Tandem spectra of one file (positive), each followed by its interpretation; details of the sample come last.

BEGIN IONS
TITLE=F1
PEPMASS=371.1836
130.0517 14
137.0616 50 C8H9O2+
138.0731 7
147.0819 8 C10H11O+
165.0557 100 C9H9O3+
166.0574 10
175.1444 8
182.0809 20
248.0930 12
266.1005 12
END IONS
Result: Tentative composition C22H27O5+. tR 198 s.

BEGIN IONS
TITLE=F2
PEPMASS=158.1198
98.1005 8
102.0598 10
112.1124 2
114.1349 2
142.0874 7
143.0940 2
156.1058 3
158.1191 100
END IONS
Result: Mass differences fit C2H4O2 to 98.1005. Small ions: 112.1124 C7H14N+. No confident formula. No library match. tR 21 s.

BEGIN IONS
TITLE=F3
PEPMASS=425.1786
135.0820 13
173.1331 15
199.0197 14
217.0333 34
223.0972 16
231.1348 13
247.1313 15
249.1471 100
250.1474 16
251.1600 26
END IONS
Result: Mass differences fit C6H8O6 to 249.1471. Small ions: 135.0820 C9H11O+. No confident formula. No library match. tR 177 s.

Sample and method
Source given for the study: animalia
Acquired on: maXis
Preparation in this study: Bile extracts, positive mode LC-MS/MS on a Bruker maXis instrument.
Material: bile
Method: positive mode LC-MS/MS, maXis
Data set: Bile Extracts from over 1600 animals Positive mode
